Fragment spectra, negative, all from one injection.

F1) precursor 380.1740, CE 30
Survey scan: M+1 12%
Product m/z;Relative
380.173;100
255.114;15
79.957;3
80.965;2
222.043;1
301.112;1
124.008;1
Ranked ion formulas (unconfirmed): C16H30NO7S-, score 0.34. RT 219 s.

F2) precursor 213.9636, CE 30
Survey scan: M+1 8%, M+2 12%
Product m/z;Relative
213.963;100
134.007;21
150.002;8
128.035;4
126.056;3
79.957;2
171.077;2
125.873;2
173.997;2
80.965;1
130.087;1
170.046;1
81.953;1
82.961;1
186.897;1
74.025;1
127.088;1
[M-H]- of C7H5NO3S2; a weak lead is 2-Benzothiazolesulfonic acid, O=S(=O)(O)c1nc2ccccc2s1 or something close to it. RT 217 s.
Possible structures for C7H5NO3S2 [M-H]- (probability): 2-Benzothiazolesulfonic acid, O=S(=O)(O)c1nc2ccccc2s1, p=47%; 4-isothiocyanatobenzenesulfonic acid, O=S(=O)(O)c1ccc(N=C=S)cc1, p=3%; not listed, p=50%
Peak formulas, by exact mass: 213.963 precursor; 150.002 C7H4NOS- (loss of O2S); 134.007 C7H4NS- (loss of SO3)

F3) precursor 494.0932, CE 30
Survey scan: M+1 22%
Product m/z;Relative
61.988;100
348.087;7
Unknown. RT 224 s.

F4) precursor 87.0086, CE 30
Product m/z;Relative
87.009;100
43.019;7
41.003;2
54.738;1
The ion is C3H3O3-. RT 220 s.
Peak formulas, by exact mass: 87.009 precursor; 43.019 C2H3O- (loss of CO2); 41.003 C2HO- (loss of CH2O2)

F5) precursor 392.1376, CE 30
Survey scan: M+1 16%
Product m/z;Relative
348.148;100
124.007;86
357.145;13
Tentative composition C16H26NO8S-. RT 221 s.
Peak formulas, by exact mass: 348.148 C15H26NO6S- (loss of CO2); 124.007 C2H6NO3S-

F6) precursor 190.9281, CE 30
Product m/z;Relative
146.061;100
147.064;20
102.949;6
Likely inorganic or metal-containing ion. A better scan would help confirm this. The spectrum may be mixed. RT 218 s.

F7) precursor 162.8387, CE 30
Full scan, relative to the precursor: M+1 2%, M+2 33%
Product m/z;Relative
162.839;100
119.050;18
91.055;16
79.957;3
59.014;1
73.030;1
Unknown. RT 224 s.

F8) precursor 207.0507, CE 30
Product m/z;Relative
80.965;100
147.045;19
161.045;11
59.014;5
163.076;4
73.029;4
The ion is C7H11O7-. A better scan would help confirm this. Much of the strong signal is not assigned to this ion. The spectrum may be mixed. RT 222 s.

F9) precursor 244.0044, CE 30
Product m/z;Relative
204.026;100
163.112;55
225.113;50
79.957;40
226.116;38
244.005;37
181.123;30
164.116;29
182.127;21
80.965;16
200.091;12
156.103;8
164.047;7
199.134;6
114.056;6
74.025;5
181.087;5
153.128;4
Unassigned. The spectrum may be mixed. RT 217 s.

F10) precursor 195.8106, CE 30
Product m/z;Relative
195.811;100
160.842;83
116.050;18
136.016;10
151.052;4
Likely inorganic or metal-containing ion. A better scan would help confirm this. RT 217 s.

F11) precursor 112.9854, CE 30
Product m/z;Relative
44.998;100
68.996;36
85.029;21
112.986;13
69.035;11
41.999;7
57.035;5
Ion C2F3O2-, likely [M-H]- of C2HF3O2; structure open. Much of the strong signal is not assigned to this ion. RT 221 s.

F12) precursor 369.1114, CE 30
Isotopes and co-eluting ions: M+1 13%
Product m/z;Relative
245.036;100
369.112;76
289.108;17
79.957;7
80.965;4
Ranked ion formulas (unconfirmed): C16H21N2O6S-, score 0.19. RT 224 s.

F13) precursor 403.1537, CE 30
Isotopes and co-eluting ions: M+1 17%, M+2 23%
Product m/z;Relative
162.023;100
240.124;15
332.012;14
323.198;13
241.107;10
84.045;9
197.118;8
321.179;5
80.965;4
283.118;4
Ranked ion formulas (unconfirmed): C17H27N2O7S-, score 0.73. Top candidate: [M-H]- of C17H28N2O7S. Assuming C17H27N2O7S-: assigned ions: 323.198 C17H27N2O4-, 283.118 C14H19O6-, 241.107 C12H17O5-, 240.124 C12H18NO4-, 197.118 C11H17O3-, 162.023 C5H8NO3S-, 84.045 C4H6NO-, 80.965 HO3S-. Precursor loses SO3 to 323.198. RT 217 s.

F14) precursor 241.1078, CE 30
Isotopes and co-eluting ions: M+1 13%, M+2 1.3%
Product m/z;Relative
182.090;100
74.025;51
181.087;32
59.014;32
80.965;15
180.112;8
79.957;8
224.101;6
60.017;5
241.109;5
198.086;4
Tentative composition C12H17O5-. Much of the strong signal is not assigned to this ion. RT 222 s.

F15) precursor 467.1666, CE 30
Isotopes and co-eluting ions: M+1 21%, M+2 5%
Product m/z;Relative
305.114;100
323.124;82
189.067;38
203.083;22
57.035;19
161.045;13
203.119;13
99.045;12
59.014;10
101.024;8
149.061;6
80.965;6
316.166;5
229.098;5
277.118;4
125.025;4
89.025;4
Ranked ion formulas (unconfirmed): C21H27N2O10-, score 0.63; C22H31N2O5S2-, score 0.27. Top candidate: [M-H]- of C21H28N2O10. Assuming C21H27N2O10-: main product ions: 323.124 C15H19N2O6-, 305.114 C15H17N2O5-, 229.098 C13H13N2O2-, 203.119 C12H15N2O-, 203.083 C11H11N2O2-, 189.067 C10H9N2O2-, 161.045 C6H9O5-, 149.061 C9H9O2-, 125.025 C6H5O3-, 101.024 C4H5O3-, 99.045 C5H7O2-, 89.025 C3H5O3-, 59.014 C2H3O2-, 57.035 C3H5O-. Precursor loses C6H10O5 to 305.114. RT 220 s.

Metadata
Source: Mus musculus
Mass spectrometer: Thermo Orbitrap Exploris 120
Sample metadata: material: ileal contents; strain: C57BL/6J; dose: 0 mg/kg; treatment: saline control (gavage); time: 8 weeks; extract: 80% methanol-water
Dataset: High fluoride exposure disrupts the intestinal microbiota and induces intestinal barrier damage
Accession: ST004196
